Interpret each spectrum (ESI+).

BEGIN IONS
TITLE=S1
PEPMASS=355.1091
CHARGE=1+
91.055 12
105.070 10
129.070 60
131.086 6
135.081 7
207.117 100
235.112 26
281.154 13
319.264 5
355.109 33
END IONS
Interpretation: Candidate ion formulas, none certain: C20H20O4P+ (score 0.82, explains 90%). If right, neutral C20H19O4P, [M+H]+. If C20H20O4P+: main product ions: 235.112 C17H15O+, 207.117 C16H15+, 135.081 C9H11O+, 131.086 C10H11+, 129.070 C10H9+, 105.070 C8H9+, 91.055 C7H7+. Retention time: 10.6 min.

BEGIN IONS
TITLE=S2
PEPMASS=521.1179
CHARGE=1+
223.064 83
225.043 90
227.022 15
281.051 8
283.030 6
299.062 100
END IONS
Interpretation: Reads as siloxane background ion. (p = 0.95). Retention time: 10.6 min.

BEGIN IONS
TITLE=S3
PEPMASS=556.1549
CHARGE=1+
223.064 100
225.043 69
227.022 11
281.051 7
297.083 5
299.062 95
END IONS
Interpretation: Reads as siloxane background ion. (p = 0.95). Retention time: 10.6 min.

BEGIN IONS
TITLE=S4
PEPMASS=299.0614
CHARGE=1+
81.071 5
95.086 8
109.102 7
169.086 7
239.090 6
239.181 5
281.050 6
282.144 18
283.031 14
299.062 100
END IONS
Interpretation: Mass differences fit H2O to 281.050. Low-mass fragments fit 95.086 C7H11+, 81.071 C6H9+. Retention time: 10.6 min.

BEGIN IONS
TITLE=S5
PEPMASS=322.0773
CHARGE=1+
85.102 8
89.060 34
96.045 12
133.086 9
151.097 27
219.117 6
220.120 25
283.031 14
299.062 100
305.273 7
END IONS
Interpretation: Reads as siloxane background ion. (p = 0.95). Retention time: 10.6 min.

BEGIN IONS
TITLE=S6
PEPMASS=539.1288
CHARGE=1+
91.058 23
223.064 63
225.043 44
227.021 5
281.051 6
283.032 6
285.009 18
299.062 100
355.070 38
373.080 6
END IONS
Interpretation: Reads as siloxane background ion. (p = 0.95). Retention time: 10.7 min.

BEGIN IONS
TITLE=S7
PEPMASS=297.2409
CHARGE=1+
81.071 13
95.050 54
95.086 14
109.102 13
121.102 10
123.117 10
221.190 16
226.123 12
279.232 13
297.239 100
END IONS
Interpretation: Low-mass fragments fit 123.117 C9H15+, 121.102 C9H13+, 109.102 C8H13+, 95.086 C7H11+, 95.050 C6H7O+, 81.071 C6H9+. Retention time: 10.7 min.

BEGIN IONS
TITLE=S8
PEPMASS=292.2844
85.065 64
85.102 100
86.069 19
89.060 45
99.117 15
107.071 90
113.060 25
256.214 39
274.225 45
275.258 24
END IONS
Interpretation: Best ion formula, uncertain: C16H38NO3+. (p = 0.79). Retention time: 10.7 min.
Peaks: m/z 275.258 C16H35O3+ (loss of NH3); m/z 107.071 C4H11O3+; m/z 99.117 C7H15+; m/z 85.102 C6H13+; m/z 85.065 C5H9O+
Possible structures for C16H34O3 [M+NH4]+ (probability): 2-(2-dodecoxyethoxy)ethanol, CCCCCCCCCCCCOCCOCCO, p=20%; 2-[2-(2,6,8-trimethylnonan-4-yloxy)ethoxy]ethanol, CC(C)CC(C)CC(CC(C)C)OCCOCCO, p=4%; none of these, p=76%

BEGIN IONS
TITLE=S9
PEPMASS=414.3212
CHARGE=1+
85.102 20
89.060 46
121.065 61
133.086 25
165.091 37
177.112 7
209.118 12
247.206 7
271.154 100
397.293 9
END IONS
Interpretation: Ion C23H44NO5+, likely [M+NH4]+ of C23H40O5; structure open. (p = 0.99). Retention time: 10.7 min.
Peaks: m/z 271.154 C14H23O5+; m/z 209.118 C12H17O3+; m/z 165.091 C10H13O2+; m/z 121.065 C8H9O+; m/z 85.102 C6H13+
Possible structures for C23H40O5 [M+NH4]+ (probability): CCCCCCC(C)(C)c1ccc(OCCOCCOCCOCCO)cc1, p=30%; none of these, p=70%

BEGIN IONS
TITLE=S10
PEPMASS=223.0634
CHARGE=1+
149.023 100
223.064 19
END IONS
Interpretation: Reads as calcium adduct ion (CaC10H15O3+). (p = 0.57). Retention time: 10.7 min.

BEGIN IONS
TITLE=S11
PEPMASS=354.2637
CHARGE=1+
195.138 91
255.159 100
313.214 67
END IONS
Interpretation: Ion C20H36NO4+, likely [M+NH4]+ of C20H32O4; structure open. (p = 0.87). Retention time: 10.8 min.
Peaks: m/z 255.159 C14H23O4+ (loss of C6H13N); m/z 195.138 C12H19O2+

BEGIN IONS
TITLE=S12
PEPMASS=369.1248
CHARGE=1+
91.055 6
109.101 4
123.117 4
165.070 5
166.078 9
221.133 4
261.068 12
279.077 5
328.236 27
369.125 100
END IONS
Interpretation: Ion C21H22O4P+, likely [M+H]+ of C21H21O4P; structure open. Class: Organic phosphoric acids and derivatives. (p = 0.98). Retention time: 10.8 min.
Peaks: m/z 369.125 C21H22O4P+ (precursor); m/z 261.068 C14H14O3P+; m/z 221.133 C17H17+; m/z 166.078 C13H10+•; m/z 165.070 C13H9+; m/z 123.117 C9H15+; m/z 109.101 C8H13+; m/z 91.055 C7H7+
Possible structures for C21H21O4P [M+H]+ (probability): Tri-o-tolyl phosphate, Cc1ccccc1OP(=O)(Oc1ccccc1C)Oc1ccccc1C, p=20%; Tris(4-methylphenyl) phosphate, Cc1ccc(OP(=O)(Oc2ccc(C)cc2)Oc2ccc(C)cc2)cc1, p=17%; Tri-m-Tolyl Phosphate, Cc1cccc(OP(=O)(Oc2cccc(C)c2)Oc2cccc(C)c2)c1, p=8%; none of these, p=55%

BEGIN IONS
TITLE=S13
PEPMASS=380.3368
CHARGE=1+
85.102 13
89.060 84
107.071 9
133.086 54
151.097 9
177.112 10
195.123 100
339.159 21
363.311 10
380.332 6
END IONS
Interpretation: [M+NH4]+ of C20H42O5; a weak lead is 3,6,9,12-Tetraoxatetracosan-1-ol, CCCCCCCCCCCCOCCOCCOCCOCCO or something close to it. Class: Organooxygen compounds. (p = 0.67). Retention time: 10.9 min.
Peaks: m/z 363.311 C20H43O5+ (loss of NH3); m/z 195.123 C8H19O5+; m/z 151.097 C6H15O4+; m/z 107.071 C4H11O3+; m/z 85.102 C6H13+
Possible structures for C20H42O5 [M+NH4]+ (probability): 3,6,9,12-Tetraoxatetracosan-1-ol, CCCCCCCCCCCCOCCOCCOCCOCCO, p=67%; 2-[2-[2-(2-dodecan-2-yloxyethoxy)ethoxy]ethoxy]ethanol, CCCCCCCCCCC(C)OCCOCCOCCOCCO, p=9%; 2-[2-[2-(2-dodecan-3-yloxyethoxy)ethoxy]ethoxy]ethanol, CCCCCCCCCC(CC)OCCOCCOCCOCCO, p=6%; none of these, p=18%

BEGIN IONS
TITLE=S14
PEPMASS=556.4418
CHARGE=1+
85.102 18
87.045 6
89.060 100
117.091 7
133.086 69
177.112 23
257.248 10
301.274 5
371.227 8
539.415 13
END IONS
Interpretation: [M+NH4]+ of C28H58O9; a weak lead is Octaethylene glycol monododecyl ether, CCCCCCCCCCCCOCCOCCOCCOCCOCCOCCOCCOCCO or something close to it. Class: Organooxygen compounds. (p = 0.58). Retention time: 10.9 min.
Peaks: m/z 539.415 C28H59O9+ (loss of NH3); m/z 371.227 C16H35O9+; m/z 301.274 C18H37O3+; m/z 257.248 C16H33O2+; m/z 177.112 C8H17O4+; m/z 133.086 C6H13O3+; m/z 117.091 C6H13O2+; m/z 89.060 C4H9O2+; m/z 87.045 C4H7O2+; m/z 85.102 C6H13+
Possible structures for C28H58O9 [M+NH4]+ (probability): Octaethylene glycol monododecyl ether, CCCCCCCCCCCCOCCOCCOCCOCCOCCOCCOCCOCCO, p=58%; none of these, p=42%

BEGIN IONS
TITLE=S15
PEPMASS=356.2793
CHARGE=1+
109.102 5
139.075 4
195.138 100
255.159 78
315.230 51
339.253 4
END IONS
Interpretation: Ion C20H38NO4+, likely [M+NH4]+ of C20H34O4; structure open. (p = 0.87). Retention time: 10.9 min.
Peaks: m/z 339.253 C20H35O4+ (loss of NH3); m/z 255.159 C14H23O4+; m/z 195.138 C12H19O2+; m/z 139.075 C8H11O2+; m/z 109.102 C8H13+

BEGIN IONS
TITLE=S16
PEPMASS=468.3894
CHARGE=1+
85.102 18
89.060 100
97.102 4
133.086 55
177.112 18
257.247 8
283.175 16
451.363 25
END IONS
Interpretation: Ion C24H54NO7+, likely [M+NH4]+ of C24H50O7; structure open. Class: Organooxygen compounds. (p = 0.82). Retention time: 10.9 min.
Peaks: m/z 451.363 C24H51O7+ (loss of NH3); m/z 283.175 C12H27O7+; m/z 257.247 C16H33O2+; m/z 97.102 C7H13+; m/z 85.102 C6H13+
Possible structures for C24H50O7 [M+NH4]+ (probability): Hexaethylene glycol monododecyl ether, CCCCCCCCCCCCOCCOCCOCCOCCOCCOCCO, p=38%; CCCCCCCCCCC(C)OCCOCCOCCOCCOCCOCCO (in silico), p=5%; none of these, p=57%

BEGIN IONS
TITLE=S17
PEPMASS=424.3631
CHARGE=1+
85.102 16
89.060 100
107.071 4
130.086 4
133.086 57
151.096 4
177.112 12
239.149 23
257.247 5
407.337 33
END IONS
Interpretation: [M+NH4]+ of C22H46O6; probably Laureth-5, CCCCCCCCCCCCOCCOCCOCCOCCOCCO or a near isomer. Class: Organooxygen compounds. (p = 0.82). Retention time: 10.9 min.
Peaks: m/z 407.337 C22H47O6+ (loss of NH3); m/z 239.149 C10H23O6+; m/z 151.096 C6H15O4+; m/z 107.071 C4H11O3+; m/z 85.102 C6H13+
Possible structures for C22H46O6 [M+NH4]+ (probability): Laureth-5, CCCCCCCCCCCCOCCOCCOCCOCCOCCO, p=82%; none of these, p=18%

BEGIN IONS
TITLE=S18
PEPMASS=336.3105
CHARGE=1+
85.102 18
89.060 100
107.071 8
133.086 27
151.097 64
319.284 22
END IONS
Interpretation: [M+NH4]+ of C18H38O4; probably Triethylene Glycol Monododecyl Ether, CCCCCCCCCCCCOCCOCCOCCO or a near isomer. Class: Organooxygen compounds. (p = 0.72). Retention time: 10.9 min.
Peaks: m/z 319.284 C18H39O4+ (loss of NH3); m/z 151.097 C6H15O4+; m/z 107.071 C4H11O3+; m/z 85.102 C6H13+
Possible structures for C18H38O4 [M+NH4]+ (probability): Triethylene Glycol Monododecyl Ether, CCCCCCCCCCCCOCCOCCOCCO, p=72%; 2-[2-[2-(10-methylundecoxy)ethoxy]ethoxy]ethanol, CC(C)CCCCCCCCCOCCOCCOCCO, p=6%; 2-[2-[2-(3-methylundecoxy)ethoxy]ethoxy]ethanol, CCCCCCCCC(C)CCOCCOCCOCCO, p=5%; 2-[2-[2-(9-methylundecoxy)ethoxy]ethoxy]ethanol, CCC(C)CCCCCCCCOCCOCCOCCO, p=4%; 2-[2-[2-(5-methylundecoxy)ethoxy]ethoxy]ethanol, CCCCCCC(C)CCCCOCCOCCOCCO, p=3%; none of these, p=10%

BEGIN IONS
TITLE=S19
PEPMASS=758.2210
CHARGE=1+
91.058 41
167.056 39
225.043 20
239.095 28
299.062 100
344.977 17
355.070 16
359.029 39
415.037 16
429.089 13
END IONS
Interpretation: Reads as siloxane background ion. (p = 0.95). Retention time: 10.9 min.

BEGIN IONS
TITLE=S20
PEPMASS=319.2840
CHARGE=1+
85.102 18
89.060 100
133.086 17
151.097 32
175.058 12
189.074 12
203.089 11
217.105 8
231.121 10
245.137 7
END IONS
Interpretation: [M+H]+ of C18H38O4; probably Triethylene Glycol Monododecyl Ether, CCCCCCCCCCCCOCCOCCOCCO or a near isomer. Class: Organooxygen compounds. (p = 0.76). Retention time: 10.9 min.
Peaks: m/z 151.097 C6H15O4+; m/z 85.102 C6H13+
Possible structures for C18H38O4 [M+H]+ (probability): Triethylene Glycol Monododecyl Ether, CCCCCCCCCCCCOCCOCCOCCO, p=76%; none of these, p=24%

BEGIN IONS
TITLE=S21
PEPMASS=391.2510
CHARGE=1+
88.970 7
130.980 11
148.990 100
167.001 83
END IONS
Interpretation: Ion C20H39O5S+, likely [M+H]+ of C20H38O5S; structure open. (p = 0.88). Retention time: 11.0 min.
Peaks: m/z 167.001 C4H7O5S+; m/z 148.990 C4H5O4S+; m/z 130.980 C4H3O3S+; m/z 88.970 C2HO2S+
Possible structures for C20H38O5S [M+H]+ (probability): CCCCC(CC)COC(=O)CS(=O)CC(=O)OCC(CC)CCCC (in silico), p=13%; bis(2-ethylhexyl) 2-hydroxysulfanylbutanedioate, CCCCC(CC)COC(=O)CC(SO)C(=O)OCC(CC)CCCC, p=4%; none of these, p=83%

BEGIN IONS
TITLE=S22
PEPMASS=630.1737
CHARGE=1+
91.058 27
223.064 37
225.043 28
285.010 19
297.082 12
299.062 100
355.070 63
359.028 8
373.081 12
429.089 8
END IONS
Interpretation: Reads as siloxane background ion. (p = 0.95). Retention time: 11.0 min.

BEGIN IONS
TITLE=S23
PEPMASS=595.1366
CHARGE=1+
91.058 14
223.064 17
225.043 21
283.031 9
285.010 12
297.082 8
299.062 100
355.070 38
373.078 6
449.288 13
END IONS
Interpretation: Reads as siloxane background ion. (p = 0.95). Retention time: 11.0 min.

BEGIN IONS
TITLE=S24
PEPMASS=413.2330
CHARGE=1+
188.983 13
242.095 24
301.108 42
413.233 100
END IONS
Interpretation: Ion C20H38NaO5S+, likely [M+Na]+ of C20H38O5S; structure open. (p = 0.73). Retention time: 11.0 min.
Peaks: m/z 413.233 C20H38NaO5S+ (precursor); m/z 301.108 C12H22NaO5S+; m/z 188.983 C4H6NaO5S+
Possible structures for C20H38O5S [M+Na]+ (probability): CCCCC(CC)COC(=O)CS(=O)CC(=O)OCC(CC)CCCC (in silico), p=11%; none of these, p=89%

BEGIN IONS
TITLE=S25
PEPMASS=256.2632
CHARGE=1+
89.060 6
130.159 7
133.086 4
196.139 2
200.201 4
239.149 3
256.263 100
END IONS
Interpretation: Ion C16H34NO+, likely [M+H]+ of C16H33NO; structure open. Retention time: 11.0 min.

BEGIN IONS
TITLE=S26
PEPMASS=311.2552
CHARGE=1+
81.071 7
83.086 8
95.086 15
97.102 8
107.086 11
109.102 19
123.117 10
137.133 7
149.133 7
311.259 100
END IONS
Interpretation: Low-mass fragments fit 109.102 C8H13+, 107.086 C8H11+, 97.102 C7H13+, 95.086 C7H11+, 83.086 C6H11+, 81.071 C6H9+. Retention time: 11.0 min.

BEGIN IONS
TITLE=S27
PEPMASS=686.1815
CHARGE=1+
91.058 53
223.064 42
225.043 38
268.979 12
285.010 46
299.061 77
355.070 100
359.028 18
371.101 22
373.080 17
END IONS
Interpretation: Reads as siloxane background ion. (p = 0.95). Retention time: 11.1 min.

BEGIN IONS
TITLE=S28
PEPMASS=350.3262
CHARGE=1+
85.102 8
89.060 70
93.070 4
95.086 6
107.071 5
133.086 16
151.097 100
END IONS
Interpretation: [M+NH4]+ of C19H40O4; a weak lead is 2-[2-(2-tridecoxyethoxy)ethoxy]ethanol, CCCCCCCCCCCCCOCCOCCOCCO or something close to it. Class: Organooxygen compounds. (p = 0.57). Retention time: 11.1 min.
Peaks: m/z 151.097 C6H15O4+; m/z 107.071 C4H11O3+; m/z 95.086 C7H11+; m/z 93.070 C7H9+; m/z 85.102 C6H13+
Possible structures for C19H40O4 [M+NH4]+ (probability): 2-[2-(2-tridecoxyethoxy)ethoxy]ethanol, CCCCCCCCCCCCCOCCOCCOCCO, p=57%; none of these, p=43%

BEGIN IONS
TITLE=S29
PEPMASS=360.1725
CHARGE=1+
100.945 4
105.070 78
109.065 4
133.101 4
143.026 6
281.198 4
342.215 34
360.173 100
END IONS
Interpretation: Low-mass fragments fit 109.065 C7H9O+, 105.070 C8H9+. Retention time: 11.2 min.

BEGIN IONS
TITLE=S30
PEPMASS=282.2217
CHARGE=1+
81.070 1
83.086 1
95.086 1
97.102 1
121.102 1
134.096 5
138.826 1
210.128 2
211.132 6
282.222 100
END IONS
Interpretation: Composition C20H28N+; not identified further. (p = 0.99). Retention time: 11.2 min.
Peaks: m/z 282.222 C20H28N+ (precursor); m/z 210.128 C15H16N+ (loss of C5H12); m/z 134.096 C9H12N+; m/z 121.102 C9H13+; m/z 97.102 C7H13+; m/z 95.086 C7H11+; m/z 83.086 C6H11+; m/z 81.070 C6H9+

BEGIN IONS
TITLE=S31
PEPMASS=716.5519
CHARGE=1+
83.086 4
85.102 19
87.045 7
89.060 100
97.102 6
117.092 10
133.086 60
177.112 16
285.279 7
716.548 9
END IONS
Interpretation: [M+NH4]+ of C36H74O12; a weak lead is CCCCCCCCCCCCCCOCCOCCOCCOCCOCCOCCOCCOCCOCCOCCOCCO or something close to it. Class: Organooxygen compounds. (p = 0.69). Retention time: 11.3 min.
Peaks: m/z 716.548 C36H78NO12+ (precursor); m/z 285.279 C18H37O2+; m/z 177.112 C8H17O4+; m/z 133.086 C6H13O3+; m/z 117.092 C6H13O2+; m/z 97.102 C7H13+; m/z 89.060 C4H9O2+; m/z 87.045 C4H7O2+; m/z 85.102 C6H13+; m/z 83.086 C6H11+
Possible structures for C36H74O12 [M+NH4]+ (probability): CCCCCCCCCCCCCCOCCOCCOCCOCCOCCOCCOCCOCCOCCOCCOCCO, p=69%; none of these, p=31%

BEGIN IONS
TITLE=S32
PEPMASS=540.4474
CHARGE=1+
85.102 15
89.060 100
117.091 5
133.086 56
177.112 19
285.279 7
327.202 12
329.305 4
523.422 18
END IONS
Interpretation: [M+NH4]+ of C28H58O8; a weak lead is CCCCCCCCCCCCCCOCCOCCOCCOCCOCCOCCOCCO or something close to it. Class: Organooxygen compounds. (p = 0.53). Retention time: 11.3 min.
Peaks: m/z 523.422 C28H59O8+ (loss of NH3); m/z 327.202 C14H31O8+; m/z 285.279 C18H37O2+; m/z 117.091 C6H13O2+; m/z 85.102 C6H13+
Possible structures for C28H58O8 [M+NH4]+ (probability): CCCCCCCCCCCCCCOCCOCCOCCOCCOCCOCCOCCO, p=53%; none of these, p=47%

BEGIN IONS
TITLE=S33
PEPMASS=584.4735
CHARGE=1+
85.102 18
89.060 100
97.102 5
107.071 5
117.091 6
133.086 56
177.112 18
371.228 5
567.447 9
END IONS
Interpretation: [M+NH4]+ of C30H62O9; a weak lead is CCCCCCCCCCCCCCOCCOCCOCCOCCOCCOCCOCCOCCO or something close to it. Class: Organooxygen compounds. (p = 0.65). Retention time: 11.3 min.
Peaks: m/z 567.447 C30H63O9+ (loss of NH3); m/z 371.228 C16H35O9+; m/z 177.112 C8H17O4+; m/z 133.086 C6H13O3+; m/z 117.091 C6H13O2+; m/z 107.071 C4H11O3+; m/z 97.102 C7H13+; m/z 89.060 C4H9O2+; m/z 85.102 C6H13+
Possible structures for C30H62O9 [M+NH4]+ (probability): CCCCCCCCCCCCCCOCCOCCOCCOCCOCCOCCOCCOCCO, p=65%; none of these, p=35%

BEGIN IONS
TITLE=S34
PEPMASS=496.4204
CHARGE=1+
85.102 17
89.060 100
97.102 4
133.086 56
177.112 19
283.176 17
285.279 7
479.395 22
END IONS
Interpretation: [M+NH4]+ of C26H54O7; a weak lead is 3,6,9,12,15,18-Hexaoxadotriacontan-1-ol, CCCCCCCCCCCCCCOCCOCCOCCOCCOCCOCCO or something close to it. Class: Organooxygen compounds. (p = 0.59). Retention time: 11.3 min.
Peaks: m/z 479.395 C26H55O7+ (loss of NH3); m/z 283.176 C12H27O7+; m/z 97.102 C7H13+; m/z 85.102 C6H13+
Possible structures for C26H54O7 [M+NH4]+ (probability): 3,6,9,12,15,18-Hexaoxadotriacontan-1-ol, CCCCCCCCCCCCCCOCCOCCOCCOCCOCCOCCO, p=59%; none of these, p=41%

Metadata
Source given for the study: environmental samples
Mass spectrometer: Q Exactive
Method: acidic mobile phase
Material: seawater dissolved organic matter
Setting: surface seawater, pier
Dataset: 2D-DOM I
Accession: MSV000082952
